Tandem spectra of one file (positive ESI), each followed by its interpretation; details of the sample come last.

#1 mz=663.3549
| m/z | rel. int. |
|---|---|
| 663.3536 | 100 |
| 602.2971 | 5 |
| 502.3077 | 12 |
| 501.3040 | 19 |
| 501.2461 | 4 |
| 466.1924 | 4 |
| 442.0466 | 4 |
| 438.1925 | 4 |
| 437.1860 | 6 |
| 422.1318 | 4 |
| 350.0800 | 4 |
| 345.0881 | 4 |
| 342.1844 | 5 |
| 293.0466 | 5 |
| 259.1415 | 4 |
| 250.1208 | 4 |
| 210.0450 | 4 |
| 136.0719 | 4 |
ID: Best ion formula, uncertain: C30H56NaO14+. This ion alone may not settle the call. RT = 6.1 min

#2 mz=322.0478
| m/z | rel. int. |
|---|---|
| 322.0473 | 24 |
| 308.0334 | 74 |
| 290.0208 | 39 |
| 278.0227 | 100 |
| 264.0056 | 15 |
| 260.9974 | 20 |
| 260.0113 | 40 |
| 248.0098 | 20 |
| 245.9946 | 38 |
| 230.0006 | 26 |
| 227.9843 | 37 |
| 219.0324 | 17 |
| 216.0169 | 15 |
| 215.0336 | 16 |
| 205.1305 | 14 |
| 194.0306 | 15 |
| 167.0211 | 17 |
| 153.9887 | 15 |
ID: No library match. Tentative formulas, best first: C13H12N3O5S+ 0.37. Losses from the precursor: CH4O to 290.0208. RT = 6.4 min

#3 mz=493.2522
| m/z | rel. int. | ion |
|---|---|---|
| 493.2548 | 64 | C21H43NaO9P+ (precursor) |
| 476.2534 | 13 |  |
| 419.2136 | 16 | C18H37NaO7P+ loss of C3H6O2 |
| 401.2025 | 22 | C18H35NaO6P+ loss of C3H8O3 |
| 339.2439 | 12 |  |
| 300.2607 | 41 |  |
| 299.2566 | 100 | C18H35O3+ loss of C3H8NaO6P |
| 293.1624 | 12 |  |
| 287.1994 | 19 | C19H27O2+ |
| 286.0687 | 13 |  |
| 269.0412 | 51 |  |
| 243.2295 | 12 | C15H31O2+ |
| 222.2361 | 13 |  |
| 196.0049 | 14 |  |
| 195.0030 | 98 | C3H9NaO6P+ |
| 176.9923 | 39 | C3H7NaO5P+ |
| 172.0942 | 17 |  |
| 137.1314 | 12 |  |
ID: Tentatively the lipid LPG 15:0 (C21H43O9P, [M+Na]+). This scan alone may not settle the call. RT = 6.4 min

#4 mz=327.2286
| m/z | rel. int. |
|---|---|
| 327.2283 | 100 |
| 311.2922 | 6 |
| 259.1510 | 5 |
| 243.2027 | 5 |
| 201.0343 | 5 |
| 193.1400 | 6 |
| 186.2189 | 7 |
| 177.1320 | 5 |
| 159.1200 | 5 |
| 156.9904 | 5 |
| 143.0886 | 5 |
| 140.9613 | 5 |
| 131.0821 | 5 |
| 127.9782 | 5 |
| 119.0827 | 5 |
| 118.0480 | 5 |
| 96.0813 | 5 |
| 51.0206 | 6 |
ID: Best ion formula, uncertain: C20H32NaO2+. This ion alone may not settle the call. RT = 7.3 min

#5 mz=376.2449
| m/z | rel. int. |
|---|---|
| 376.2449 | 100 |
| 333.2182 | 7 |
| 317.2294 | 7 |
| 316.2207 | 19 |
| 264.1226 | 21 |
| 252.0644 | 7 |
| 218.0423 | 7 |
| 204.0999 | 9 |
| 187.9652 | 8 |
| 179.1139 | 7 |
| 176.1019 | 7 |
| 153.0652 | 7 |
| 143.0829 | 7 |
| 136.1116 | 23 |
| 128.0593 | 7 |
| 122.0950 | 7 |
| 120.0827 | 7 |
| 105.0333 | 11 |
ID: Best ion formula, uncertain: C22H34NO4+. This scan alone may not settle the call. RT = 7.7 min

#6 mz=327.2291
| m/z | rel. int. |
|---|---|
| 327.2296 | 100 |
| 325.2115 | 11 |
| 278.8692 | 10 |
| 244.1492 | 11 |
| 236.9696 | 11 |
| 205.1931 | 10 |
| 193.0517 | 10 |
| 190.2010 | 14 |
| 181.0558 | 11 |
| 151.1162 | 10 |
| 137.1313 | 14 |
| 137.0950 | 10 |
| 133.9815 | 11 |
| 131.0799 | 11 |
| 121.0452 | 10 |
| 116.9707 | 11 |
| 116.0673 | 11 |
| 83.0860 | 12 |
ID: The ion is C20H32NaO2+. This ion alone may not settle the call. RT = 7.7 min

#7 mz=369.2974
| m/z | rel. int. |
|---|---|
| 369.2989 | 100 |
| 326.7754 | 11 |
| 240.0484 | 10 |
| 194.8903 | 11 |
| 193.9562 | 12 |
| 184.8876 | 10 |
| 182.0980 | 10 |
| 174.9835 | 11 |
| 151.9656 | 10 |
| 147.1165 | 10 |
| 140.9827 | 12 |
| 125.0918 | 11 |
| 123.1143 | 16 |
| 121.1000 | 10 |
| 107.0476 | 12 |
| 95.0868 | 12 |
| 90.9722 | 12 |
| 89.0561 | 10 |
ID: Best ion formula, uncertain: C22H41O4+. The call may need more than this one scan. RT = 8.2 min

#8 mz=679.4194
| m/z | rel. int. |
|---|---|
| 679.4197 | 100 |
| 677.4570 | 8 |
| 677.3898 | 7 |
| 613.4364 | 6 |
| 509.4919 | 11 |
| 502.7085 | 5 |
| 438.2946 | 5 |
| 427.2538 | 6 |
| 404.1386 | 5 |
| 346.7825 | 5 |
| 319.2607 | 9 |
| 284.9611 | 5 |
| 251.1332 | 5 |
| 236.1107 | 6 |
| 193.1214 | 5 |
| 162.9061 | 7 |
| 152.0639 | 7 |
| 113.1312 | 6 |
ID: The ion is C39H60NaO8+. This ion alone may not settle the call. RT = 8.3 min

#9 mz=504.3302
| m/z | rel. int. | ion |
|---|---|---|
| 504.3305 | 100 | C27H47NNaO6+ (precursor) |
| 502.3203 | 17 |  |
| 445.3071 | 23 |  |
| 444.3108 | 22 |  |
| 437.2466 | 12 |  |
| 392.2072 | 26 | C19H31NNaO6+ loss of C8H16 |
| 390.1908 | 30 | C19H29NNaO6+ loss of C8H18 |
| 388.2467 | 12 | C21H35NNaO4+ loss of C6H12O2 |
| 333.1780 | 16 |  |
| 274.0250 | 11 |  |
| 249.1098 | 18 |  |
| 236.1280 | 21 |  |
| 190.1227 | 31 | C12H16NO+ |
| 185.9002 | 12 |  |
| 184.8879 | 21 |  |
| 162.0623 | 13 |  |
| 161.9207 | 12 |  |
| 158.0852 | 13 |  |
ID: Ion C27H47NNaO6+, likely [M+Na]+ of C27H47NO6; structure open. This scan alone may not settle the call. RT = 8.5 min

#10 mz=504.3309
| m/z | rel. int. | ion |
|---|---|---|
| 504.3295 | 100 | C27H47NNaO6+ (precursor) |
| 502.3152 | 18 |  |
| 444.3096 | 49 | C25H43NNaO4+ loss of C2H4O2 |
| 437.2367 | 10 |  |
| 392.2084 | 30 | C19H31NNaO6+ loss of C8H16 |
| 388.2415 | 10 | C21H35NNaO4+ loss of C6H12O2 |
| 333.1855 | 11 |  |
| 332.1840 | 17 | C17H27NNaO4+ loss of C10H20O2 |
| 255.1389 | 13 | C17H19O2+ |
| 254.1386 | 36 |  |
| 252.1221 | 9 |  |
| 249.1090 | 23 | C12H18NaO4+ |
| 236.1259 | 47 |  |
| 218.1205 | 17 |  |
| 209.1400 | 10 | C9H21O5+ |
| 190.1211 | 18 |  |
| 184.8918 | 14 |  |
| 135.1141 | 9 |  |
ID: Ion C27H47NNaO6+, likely [M+Na]+ of C27H47NO6; structure open. This scan alone may not settle the call. RT = 8.5 min

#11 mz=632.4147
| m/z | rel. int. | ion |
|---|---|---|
| 632.4136 | 100 | C34H59NNaO8+ (precursor) |
| 630.3975 | 6 |  |
| 629.4095 | 7 |  |
| 575.3569 | 6 | C31H52NaO8+ loss of C3H7N |
| 574.4084 | 6 |  |
| 573.3909 | 13 |  |
| 572.3939 | 24 |  |
| 520.2861 | 13 | C26H43NNaO8+ loss of C8H16 |
| 506.3449 | 5 |  |
| 463.2317 | 5 | C23H36NaO8+ loss of C11H23N |
| 461.2702 | 8 |  |
| 460.2675 | 22 | C24H39NNaO6+ loss of C10H20O2 |
| 308.1476 | 7 |  |
| 262.1423 | 6 |  |
| 216.1384 | 5 |  |
| 207.1092 | 5 |  |
| 161.0578 | 5 | C8H10NaO2+ |
| 117.0903 | 5 | C6H13O2+ |
ID: Best ion formula, uncertain: C34H59NNaO8+. This scan alone may not settle the call. RT = 8.7 min

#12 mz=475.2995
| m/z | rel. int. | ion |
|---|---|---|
| 420.3193 | 4 |  |
| 420.2363 | 5 |  |
| 419.2371 | 9 | C24H36O4P+ loss of C4H8 |
| 364.1759 | 21 |  |
| 363.1736 | 100 | C20H28O4P+ loss of C8H16 |
| 309.1177 | 7 |  |
| 308.1147 | 19 |  |
| 307.1115 | 96 | C16H20O4P+ loss of C12H24 |
| 269.0597 | 6 |  |
| 252.0522 | 19 |  |
| 251.0487 | 99 |  |
| 213.1520 | 4 |  |
| 184.8900 | 4 |  |
| 159.9241 | 4 |  |
| 147.1252 | 6 |  |
| 139.1110 | 4 | C9H15O+ |
| 105.0666 | 4 |  |
| 91.0542 | 8 | C7H7+ |
ID: [M+H]+ of C28H43O4P; best candidate, uncertain: bis(2,4-ditert-butylphenyl) hydrogen phosphate, CC(C)(C)c1ccc(OP(=O)(O)Oc2ccc(C(C)(C)C)cc2C(C)(C)C)c(C(C)(C)C)c1. Likely class: Organic phosphoric acids and derivatives. RT = 8.8 min.
Ranked candidates for C28H43O4P [M+H]+: bis(2,4-ditert-butylphenyl) hydrogen phosphate, CC(C)(C)c1ccc(OP(=O)(O)Oc2ccc(C(C)(C)C)cc2C(C)(C)C)c(C(C)(C)C)c1 (68%); other (32%)

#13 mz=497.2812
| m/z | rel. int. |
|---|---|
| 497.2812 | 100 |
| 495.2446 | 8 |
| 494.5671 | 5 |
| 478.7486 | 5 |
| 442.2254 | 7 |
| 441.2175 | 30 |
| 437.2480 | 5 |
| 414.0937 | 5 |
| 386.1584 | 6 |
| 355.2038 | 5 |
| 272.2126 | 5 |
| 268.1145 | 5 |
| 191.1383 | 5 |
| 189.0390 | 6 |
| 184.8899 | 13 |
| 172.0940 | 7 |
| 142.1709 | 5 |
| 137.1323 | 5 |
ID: Best ion formula, uncertain: C28H43NaO4P+. This ion alone may not settle the call. RT = 8.8 min

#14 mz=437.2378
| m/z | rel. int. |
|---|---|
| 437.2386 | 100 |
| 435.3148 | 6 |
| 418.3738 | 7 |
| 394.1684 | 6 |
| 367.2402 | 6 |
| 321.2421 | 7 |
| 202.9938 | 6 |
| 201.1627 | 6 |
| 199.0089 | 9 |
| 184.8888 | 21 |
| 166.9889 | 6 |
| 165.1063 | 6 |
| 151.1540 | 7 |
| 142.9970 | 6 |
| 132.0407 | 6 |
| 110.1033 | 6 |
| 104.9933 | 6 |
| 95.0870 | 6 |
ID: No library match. Formula: undetermined. By mass alone: 142.9970 C5H3O5+, 95.0870 C7H11+. RT = 8.9 min

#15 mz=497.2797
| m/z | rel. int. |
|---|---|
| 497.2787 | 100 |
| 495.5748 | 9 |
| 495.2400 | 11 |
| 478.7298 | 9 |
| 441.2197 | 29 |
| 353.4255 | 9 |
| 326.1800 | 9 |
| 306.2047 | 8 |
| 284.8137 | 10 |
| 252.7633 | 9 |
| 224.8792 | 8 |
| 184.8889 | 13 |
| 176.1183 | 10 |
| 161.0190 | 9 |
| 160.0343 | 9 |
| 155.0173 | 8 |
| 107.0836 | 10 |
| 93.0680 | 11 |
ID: The ion is C28H43NaO4P+. This ion alone may not settle the call. RT = 8.9 min

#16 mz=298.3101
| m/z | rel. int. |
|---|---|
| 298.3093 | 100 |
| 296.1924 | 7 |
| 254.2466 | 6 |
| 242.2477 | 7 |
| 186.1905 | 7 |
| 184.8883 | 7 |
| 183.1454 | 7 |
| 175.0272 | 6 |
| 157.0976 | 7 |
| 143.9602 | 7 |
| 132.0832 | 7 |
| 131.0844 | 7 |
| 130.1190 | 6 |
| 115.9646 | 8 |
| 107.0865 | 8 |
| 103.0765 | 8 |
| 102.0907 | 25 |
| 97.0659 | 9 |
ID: Best ion formula, uncertain: C19H40NO+. RT = 9.1 min

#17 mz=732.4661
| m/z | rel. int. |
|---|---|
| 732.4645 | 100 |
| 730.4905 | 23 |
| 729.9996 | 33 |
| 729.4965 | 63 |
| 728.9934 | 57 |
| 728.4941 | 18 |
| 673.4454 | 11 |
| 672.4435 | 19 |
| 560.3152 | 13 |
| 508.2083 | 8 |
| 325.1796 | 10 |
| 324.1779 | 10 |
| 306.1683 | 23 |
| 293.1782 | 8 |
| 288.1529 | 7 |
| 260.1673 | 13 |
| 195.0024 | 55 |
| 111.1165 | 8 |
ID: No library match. Formula: undetermined. Losses from the precursor: C2H4O2 to 672.4435. By mass alone: 111.1165 C8H15+. RT = 9.3 min

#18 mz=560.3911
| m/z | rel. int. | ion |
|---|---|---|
| 560.3915 | 100 | C31H55NNaO6+ (precursor) |
| 558.3799 | 12 |  |
| 517.3904 | 4 | C30H54NaO5+ loss of HNCO |
| 500.3679 | 7 | C29H51NNaO4+ loss of C2H4O2 |
| 449.2727 | 13 |  |
| 448.2650 | 21 | C23H39NNaO6+ loss of C8H16 |
| 446.2490 | 9 | C23H37NNaO6+ loss of C8H18 |
| 336.1377 | 5 |  |
| 334.1289 | 6 | C15H21NNaO6+ |
| 298.9975 | 4 |  |
| 276.1212 | 5 |  |
| 237.1284 | 4 |  |
| 236.1258 | 11 |  |
| 209.1309 | 5 |  |
| 208.1338 | 8 | C12H18NO2+ |
| 184.8870 | 5 |  |
| 181.1219 | 8 |  |
| 177.0869 | 12 | C9H14NaO2+ |
ID: Ion C31H55NNaO6+, likely [M+Na]+ of C31H55NO6; structure open. This scan alone may not settle the call. RT = 9.4 min

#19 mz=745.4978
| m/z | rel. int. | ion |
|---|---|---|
| 745.4973 | 100 | C38H75NaO10P+ (precursor) |
| 687.4814 | 16 |  |
| 686.4760 | 28 |  |
| 685.4761 | 48 | C36H71NaO8P+ loss of C2H4O2 |
| 664.4894 | 14 |  |
| 663.4958 | 25 |  |
| 553.5357 | 11 | C37H70NaO+ loss of CH5O9P |
| 551.5299 | 19 |  |
| 551.4980 | 17 |  |
| 530.3853 | 10 |  |
| 492.3602 | 10 |  |
| 491.3506 | 13 |  |
| 399.2256 | 12 |  |
| 379.2212 | 32 |  |
| 263.0991 | 9 |  |
| 232.1289 | 9 |  |
| 195.0023 | 74 | C3H9NaO6P+ |
| 83.0836 | 12 |  |
ID: Best ion formula, uncertain: C38H75NaO10P+. RT = 9.4 min

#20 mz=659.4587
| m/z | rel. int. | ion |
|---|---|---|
| 659.4600 | 100 | C36H64N2NaO7+ (precursor) |
| 600.4467 | 18 |  |
| 599.4388 | 63 | C34H60N2NaO5+ loss of C2H4O2 |
| 579.4631 | 15 |  |
| 577.4619 | 29 |  |
| 519.2640 | 14 |  |
| 493.3917 | 15 |  |
| 465.3273 | 19 |  |
| 443.3228 | 25 |  |
| 381.2717 | 19 |  |
| 353.2676 | 12 |  |
| 353.2063 | 39 |  |
| 334.1260 | 21 |  |
| 292.1493 | 13 | C14H23NNaO4+ |
| 269.1523 | 29 |  |
| 223.1797 | 13 |  |
| 223.1447 | 38 |  |
| 151.0920 | 12 |  |
ID: Ion C36H64N2NaO7+, likely [M+Na]+ of C36H64N2O7; structure open. This scan alone may not settle the call. RT = 9.5 min

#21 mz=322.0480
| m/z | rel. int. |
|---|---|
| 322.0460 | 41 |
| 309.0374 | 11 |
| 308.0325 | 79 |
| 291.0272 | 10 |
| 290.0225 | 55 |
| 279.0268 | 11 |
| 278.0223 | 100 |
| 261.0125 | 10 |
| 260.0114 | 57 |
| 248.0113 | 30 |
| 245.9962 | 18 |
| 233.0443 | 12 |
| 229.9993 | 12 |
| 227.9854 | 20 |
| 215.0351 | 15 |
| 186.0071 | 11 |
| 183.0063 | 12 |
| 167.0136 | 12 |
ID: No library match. Tentative formulas, best first: C15H13ClNO5+ 0.09. Losses from the precursor: CH4O to 290.0225. RT = 9.6 min

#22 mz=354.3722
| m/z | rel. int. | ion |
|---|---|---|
| 354.3724 | 100 | C23H48NO+ (precursor) |
| 286.2961 | 3 |  |
| 286.1193 | 3 |  |
| 285.2986 | 14 |  |
| 284.8195 | 2 |  |
| 284.2950 | 36 | C18H38NO+ loss of C5H10 |
| 284.1571 | 2 |  |
| 242.2535 | 3 |  |
| 186.2143 | 3 |  |
| 172.1714 | 4 | C10H22NO+ loss of C13H26 |
| 172.0969 | 3 |  |
| 139.1149 | 3 |  |
| 128.0728 | 2 |  |
| 124.1109 | 2 | C8H14N+ |
| 105.0700 | 3 |  |
| 102.0900 | 7 | C5H12NO+ |
| 95.0863 | 3 | C7H11+ |
| 81.0720 | 3 |  |
ID: Ion C23H48NO+, likely [M+H]+ of C23H47NO; structure open. Likely class: Fatty Acyls. RT = 9.9 min.
Ranked candidates for C23H47NO [M+H]+: amylamine-C18:0, CCCCCCCCCCCCCCCCCC(=O)NCCCCC (8%); N-(3-methylbutyl)octadecanamide, CCCCCCCCCCCCCCCCCC(=O)NCCC(C)C (8%); other (84%)

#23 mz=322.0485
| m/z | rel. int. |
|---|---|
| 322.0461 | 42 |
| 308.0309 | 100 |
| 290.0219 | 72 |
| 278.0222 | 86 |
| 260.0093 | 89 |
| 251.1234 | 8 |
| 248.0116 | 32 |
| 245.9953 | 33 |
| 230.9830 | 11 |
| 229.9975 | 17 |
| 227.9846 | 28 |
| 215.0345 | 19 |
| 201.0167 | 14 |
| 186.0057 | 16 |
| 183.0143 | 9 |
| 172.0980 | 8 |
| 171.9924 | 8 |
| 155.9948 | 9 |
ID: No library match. Formula: undetermined. Losses from the precursor: CH4O to 290.0219, C3H9NO2 to 230.9830. RT = 10.1 min

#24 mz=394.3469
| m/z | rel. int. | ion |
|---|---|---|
| 394.3467 | 100 | C28H44N+ (precursor) |
| 324.2637 | 1 |  |
| 323.2606 | 4 |  |
| 322.2513 | 5 | C23H32N+ from *C(C)(C)c1ccc(Nc2ccc(C(C)(C)CC(C)(C)C)cc2)cc1 |
| 135.0995 | 2 |  |
| 134.0962 | 20 | C9H12N+ |
| 106.0629 | 1 |  |
ID: Likely DODPA, CC(C)(C)CC(C)(C)c1ccc(Nc2ccc(C(C)(C)CC(C)(C)C)cc2)cc1 (C28H43N, [M+H]+). Likely class: Benzene and substituted derivatives. RT = 10.2 min.
Ranked candidates for C28H43N [M+H]+: DODPA, CC(C)(C)CC(C)(C)c1ccc(Nc2ccc(C(C)(C)CC(C)(C)C)cc2)cc1 (71%); CCCCCC(C)(C)c1ccc(Nc2ccc(C(C)(C)CCCCC)cc2)cc1 (12%); CCC(C)(C)C(C)(C)c1ccc(Nc2ccc(C(C)(C)C(C)(C)CC)cc2)cc1 (4%); other (13%)

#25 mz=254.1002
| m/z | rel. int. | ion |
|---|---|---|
| 196.0824 | 5 |  |
| 186.1113 | 4 |  |
| 173.0986 | 10 |  |
| 172.0975 | 74 | C8H14NO3+ loss of C2H3NaO2 |
| 166.1284 | 5 |  |
| 158.0786 | 6 | C5H13NNaO3+ loss of C5H4O2 |
| 155.1009 | 6 |  |
| 148.1112 | 5 | C8H15NNa+ loss of C2H2O5 |
| 126.9774 | 4 |  |
| 112.0930 | 5 |  |
| 112.0734 | 8 | C4H11NNaO+ loss of C6H6O4 |
| 101.0619 | 7 |  |
| 100.0762 | 6 | C5H10NO+ loss of C5H7NaO4 |
| 98.9631 | 5 |  |
| 88.0440 | 5 |  |
| 87.0439 | 100 | C4H7O2+ loss of C6H10NNaO3 |
| 86.0614 | 6 | C4H8NO+ loss of C6H9NaO4 |
| 74.8907 | 5 |  |
ID: [M+Na]+ of C10H17NO5; best candidate, uncertain: 2-[acetyl(2-acetyloxyethyl)amino]ethyl acetate, CC(=O)OCCN(CCOC(C)=O)C(C)=O. RT = 10.3 min.
Ranked candidates for C10H17NO5 [M+Na]+: 2-[acetyl(2-acetyloxyethyl)amino]ethyl acetate, CC(=O)OCCN(CCOC(C)=O)C(C)=O (60%); other (40%)

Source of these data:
Source given for the study: environmental samples
Acquired on: maXis
Preparation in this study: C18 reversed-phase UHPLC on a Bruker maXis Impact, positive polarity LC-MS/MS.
Material: bacterial isolate
Setting: cave
Dataset: Cave Bacteria Metabolic Profiling
